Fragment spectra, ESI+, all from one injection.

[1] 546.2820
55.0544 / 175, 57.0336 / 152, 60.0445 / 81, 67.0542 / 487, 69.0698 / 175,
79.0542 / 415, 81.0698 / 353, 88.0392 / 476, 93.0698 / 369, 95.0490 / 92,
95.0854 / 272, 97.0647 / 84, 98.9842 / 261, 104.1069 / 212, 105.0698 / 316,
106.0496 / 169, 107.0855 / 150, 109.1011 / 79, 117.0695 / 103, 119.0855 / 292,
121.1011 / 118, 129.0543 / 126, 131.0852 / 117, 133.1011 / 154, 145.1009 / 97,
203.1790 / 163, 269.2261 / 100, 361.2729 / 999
A weak lead: LPS 20:4, C26H44NO9P, [M+H]+. Estimated probability 0.59. Observed at 7.8 min.
Annotated peaks: 55.0544 = C4H7+; 57.0336 = C3H5O+; 60.0445 = C2H6NO+; 67.0542 = C5H7+; 69.0698 = C5H9+; 79.0542 = C6H7+; 81.0698 = C6H9+; 88.0392 = C3H6NO2+; 93.0698 = C7H9+; 95.0490 = C6H7O+; 95.0854 = C7H11+; 97.0647 = C6H9O+; 98.9842 = H4O4P+; 104.1069 = C5H14NO+; 105.0698 = C8H9+; 106.0496 = C3H8NO3+; 107.0855 = C8H11+; 109.1011 = C8H13+; 117.0695 = C9H9+; 119.0855 = C9H11+; 121.1011 = C9H13+; 129.0543 = C6H9O3+; 131.0852 = C10H11+; 133.1011 = C10H13+; 145.1009 = C11H13+; 203.1790 = C15H23+; 269.2261 = C20H29+; 361.2729 = C23H37O3+

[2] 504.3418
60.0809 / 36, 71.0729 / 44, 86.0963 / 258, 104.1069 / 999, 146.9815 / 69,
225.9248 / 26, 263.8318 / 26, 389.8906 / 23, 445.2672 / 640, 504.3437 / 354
A weak lead: LPC O-16:0, C24H52NO6P, [M+Na]+. Estimated probability 0.64. Observed at 7.8 min.
Annotated peaks: 86.0963 = C5H12N+; 104.1069 = C5H14NO+; 146.9815 = C2H5NaO4P+; 445.2672 = C21H43NaO6P+; 504.3437 = precursor

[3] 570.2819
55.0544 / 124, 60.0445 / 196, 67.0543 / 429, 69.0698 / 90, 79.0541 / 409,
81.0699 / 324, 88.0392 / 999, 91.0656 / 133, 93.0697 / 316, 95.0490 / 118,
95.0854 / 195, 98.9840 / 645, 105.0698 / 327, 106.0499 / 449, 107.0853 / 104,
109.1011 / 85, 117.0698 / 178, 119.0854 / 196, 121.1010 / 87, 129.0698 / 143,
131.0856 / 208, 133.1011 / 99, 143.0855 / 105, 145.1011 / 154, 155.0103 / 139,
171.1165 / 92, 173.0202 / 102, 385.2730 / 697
A weak lead: LPS 22:6, C28H44NO9P, [M+H]+. Estimated probability 0.58. Observed at 7.8 min.
Annotated peaks: 55.0544 = C4H7+; 60.0445 = C2H6NO+; 67.0543 = C5H7+; 69.0698 = C5H9+; 79.0541 = C6H7+; 81.0699 = C6H9+; 88.0392 = C3H6NO2+; 93.0697 = C7H9+; 95.0490 = C6H7O+; 95.0854 = C7H11+; 98.9840 = H4O4P+; 105.0698 = C8H9+; 106.0499 = C3H8NO3+; 107.0853 = C8H11+; 109.1011 = C8H13+; 117.0698 = C9H9+; 119.0854 = C9H11+; 121.1010 = C9H13+; 129.0698 = C10H9+; 131.0856 = C10H11+; 133.1011 = C10H13+; 143.0855 = C11H11+; 145.1011 = C11H13+; 155.0103 = C3H8O5P+; 171.1165 = C13H15+; 173.0202 = C3H10O6P+; 385.2730 = C25H37O3+

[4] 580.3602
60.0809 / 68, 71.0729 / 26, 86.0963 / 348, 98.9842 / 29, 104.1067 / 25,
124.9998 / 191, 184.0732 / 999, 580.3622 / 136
Likely formula C28H54NO9P ([M+H]+, ion C28H55NO9P+). Class: Glycerophospholipids. Estimated probability 0.79. Observed at 7.8 min.
Annotated peaks: 60.0809 = C3H10N+; 86.0963 = C5H12N+; 124.9998 = C2H6O4P+; 184.0732 = C5H15NO4P+; 580.3622 = precursor

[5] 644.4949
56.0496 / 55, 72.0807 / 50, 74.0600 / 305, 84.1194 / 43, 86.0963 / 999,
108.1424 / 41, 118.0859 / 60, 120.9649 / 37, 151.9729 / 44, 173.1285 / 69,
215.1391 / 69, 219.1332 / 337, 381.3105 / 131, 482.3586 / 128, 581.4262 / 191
Likely formula C33H62N4O7 ([M+NH4]+, ion C33H66N5O7+). Estimated probability 0.84. Observed at 7.8 min.
Annotated peaks: 56.0496 = C3H6N+; 72.0807 = C4H10N+; 74.0600 = C3H8NO+; 86.0963 = C5H12N+; 118.0859 = C5H12NO2+; 173.1285 = C8H17N2O2+; 215.1391 = C10H19N2O3+; 219.1332 = C9H19N2O4+; 381.3105 = C22H41N2O3+; 482.3586 = C26H48N3O5+; 581.4262 = C31H57N4O6+

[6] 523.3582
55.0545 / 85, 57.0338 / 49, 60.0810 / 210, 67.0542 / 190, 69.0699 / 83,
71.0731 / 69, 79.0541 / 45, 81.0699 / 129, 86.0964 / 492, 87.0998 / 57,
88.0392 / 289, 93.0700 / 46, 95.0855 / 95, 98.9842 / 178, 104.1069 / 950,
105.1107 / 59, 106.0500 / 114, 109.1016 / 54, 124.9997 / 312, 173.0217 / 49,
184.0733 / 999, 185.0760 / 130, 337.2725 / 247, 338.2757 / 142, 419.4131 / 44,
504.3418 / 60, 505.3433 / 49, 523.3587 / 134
Composition C26H53NO7P+; not identified further. Class: Glycerophospholipids. What was isolated is the M+1 isotope of that ion. Estimated probability 0.98. Observed at 7.8 min.

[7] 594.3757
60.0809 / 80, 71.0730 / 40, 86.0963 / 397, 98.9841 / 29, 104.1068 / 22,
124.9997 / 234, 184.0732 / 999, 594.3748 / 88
Probably PC 21:1;O, C29H57NO9P, as [M]+. Estimated probability 0.85. Observed at 7.9 min.
Annotated peaks: 60.0809 = C3H10N+; 86.0963 = C5H12N+; 124.9997 = C2H6O4P+; 184.0732 = C5H15NO4P+; 594.3748 = precursor

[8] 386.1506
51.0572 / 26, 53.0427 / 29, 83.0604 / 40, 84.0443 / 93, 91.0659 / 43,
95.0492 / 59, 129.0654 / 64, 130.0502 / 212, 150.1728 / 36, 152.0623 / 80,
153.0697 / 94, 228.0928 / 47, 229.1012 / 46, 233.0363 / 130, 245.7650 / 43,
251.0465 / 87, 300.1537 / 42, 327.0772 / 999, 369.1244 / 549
Likely formula C21H21O4P ([M+NH4]+, ion C21H25NO4P+). Class: Organic phosphoric acids and derivatives. This scan alone may not settle the call. Estimated probability 0.90. Observed at 7.9 min.
Chance of each structure for C21H21O4P [M+NH4]+: 2-Isopropylphenyl diphenyl phosphate, CC(C)c1ccccc1OP(=O)(Oc1ccccc1)Oc1ccccc1, p=0.14; diphenyl (4-propan-2-ylphenyl) phosphate, CC(C)c1ccc(OP(=O)(Oc2ccccc2)Oc2ccccc2)cc1, p=0.04; none of these, p=0.82
Annotated peaks: 95.0492 = C6H7O+; 153.0697 = C12H9+; 229.1012 = C18H13+; 233.0363 = C12H10O3P+; 251.0465 = C12H12O4P+; 327.0772 = C18H16O4P+; 369.1244 = C21H22O4P+

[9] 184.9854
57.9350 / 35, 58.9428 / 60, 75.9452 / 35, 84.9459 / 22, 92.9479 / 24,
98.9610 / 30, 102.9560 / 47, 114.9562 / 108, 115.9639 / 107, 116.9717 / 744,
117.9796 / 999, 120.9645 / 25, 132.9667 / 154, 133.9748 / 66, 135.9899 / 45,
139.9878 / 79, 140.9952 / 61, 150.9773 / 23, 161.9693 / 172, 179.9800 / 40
Reads as inorganic or metal-containing ion. Estimated probability 0.80. Observed at 7.9 min.

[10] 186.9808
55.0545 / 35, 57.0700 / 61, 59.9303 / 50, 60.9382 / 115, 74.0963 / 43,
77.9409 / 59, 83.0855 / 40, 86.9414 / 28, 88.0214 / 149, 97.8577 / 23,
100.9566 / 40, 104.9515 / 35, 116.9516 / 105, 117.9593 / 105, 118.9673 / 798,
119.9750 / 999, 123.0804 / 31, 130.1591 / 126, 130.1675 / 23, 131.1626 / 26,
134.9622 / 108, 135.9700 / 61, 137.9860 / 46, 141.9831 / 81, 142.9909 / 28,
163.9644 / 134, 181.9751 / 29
Reads as inorganic or metal-containing ion. Estimated probability 0.80. Observed at 8.0 min.

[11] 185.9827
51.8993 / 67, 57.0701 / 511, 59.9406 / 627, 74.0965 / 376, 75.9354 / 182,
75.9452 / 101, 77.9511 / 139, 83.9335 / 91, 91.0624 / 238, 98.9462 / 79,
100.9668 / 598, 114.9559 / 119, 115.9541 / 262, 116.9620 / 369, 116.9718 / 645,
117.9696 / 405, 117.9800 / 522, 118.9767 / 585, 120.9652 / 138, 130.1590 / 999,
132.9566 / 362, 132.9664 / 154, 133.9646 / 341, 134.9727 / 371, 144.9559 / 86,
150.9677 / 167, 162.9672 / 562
Reads as inorganic or metal-containing ion. Estimated probability 0.80. Observed at 8.0 min.

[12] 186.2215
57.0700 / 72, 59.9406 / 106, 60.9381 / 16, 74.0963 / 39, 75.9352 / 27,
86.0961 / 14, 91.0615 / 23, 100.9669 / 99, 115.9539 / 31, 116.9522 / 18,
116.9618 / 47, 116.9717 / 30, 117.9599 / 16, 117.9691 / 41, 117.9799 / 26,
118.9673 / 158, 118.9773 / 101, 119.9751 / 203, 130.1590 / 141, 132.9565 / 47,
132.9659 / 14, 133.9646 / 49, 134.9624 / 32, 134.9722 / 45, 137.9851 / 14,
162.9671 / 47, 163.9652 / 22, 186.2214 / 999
Composition C12H28N+; not identified further. Observed at 8.0 min.

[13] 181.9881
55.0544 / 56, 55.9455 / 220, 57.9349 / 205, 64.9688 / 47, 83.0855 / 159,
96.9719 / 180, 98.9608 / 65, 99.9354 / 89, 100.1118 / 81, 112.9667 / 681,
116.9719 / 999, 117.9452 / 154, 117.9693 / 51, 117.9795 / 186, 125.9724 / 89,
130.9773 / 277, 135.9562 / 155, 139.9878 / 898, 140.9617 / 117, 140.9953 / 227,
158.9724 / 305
Reads as inorganic or metal-containing ion. Estimated probability 0.80. Observed at 8.0 min.

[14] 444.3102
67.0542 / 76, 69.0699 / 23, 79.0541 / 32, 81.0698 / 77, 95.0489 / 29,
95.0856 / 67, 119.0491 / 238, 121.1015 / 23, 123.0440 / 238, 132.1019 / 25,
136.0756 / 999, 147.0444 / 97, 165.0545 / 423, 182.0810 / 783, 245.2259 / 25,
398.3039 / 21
A weak lead: FA 18:2 amide of tyrosine, C27H41NO4, [M+H]+. Estimated probability 0.59. Observed at 8.0 min.
Annotated peaks: 67.0542 = C5H7+; 81.0698 = C6H9+; 95.0856 = C7H11+; 119.0491 = C8H7O+; 123.0440 = C7H7O2+; 136.0756 = C8H10NO+; 147.0444 = C9H7O2+; 165.0545 = C9H9O3+; 182.0810 = C9H12NO3+

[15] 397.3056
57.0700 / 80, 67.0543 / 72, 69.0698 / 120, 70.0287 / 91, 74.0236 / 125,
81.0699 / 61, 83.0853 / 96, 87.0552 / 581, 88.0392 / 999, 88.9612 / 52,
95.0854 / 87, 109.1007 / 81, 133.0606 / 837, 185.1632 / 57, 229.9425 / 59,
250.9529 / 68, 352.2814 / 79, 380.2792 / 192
A weak lead: FA 18:1 amide of asparagine, C22H40N2O4, [M+H]+. Estimated probability 0.63. Observed at 8.1 min.
Annotated peaks: 57.0700 = C4H9+; 67.0543 = C5H7+; 69.0698 = C5H9+; 70.0287 = C3H4NO+; 74.0236 = C2H4NO2+; 81.0699 = C6H9+; 83.0853 = C6H11+; 87.0552 = C3H7N2O+; 88.0392 = C3H6NO2+; 95.0854 = C7H11+; 109.1007 = C8H13+; 133.0606 = C4H9N2O3+; 380.2792 = C22H38NO4+

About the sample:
Sample origin: Mus musculus
Acquired on: Q Exactive
Preparation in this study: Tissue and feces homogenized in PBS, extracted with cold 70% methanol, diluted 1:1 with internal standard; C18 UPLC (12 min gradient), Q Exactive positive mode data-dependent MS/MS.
Genotype: Baat knockout
Extract: 70% methanol
Material: kidney
Study: BAAT knockout mouse metabolome
MassIVE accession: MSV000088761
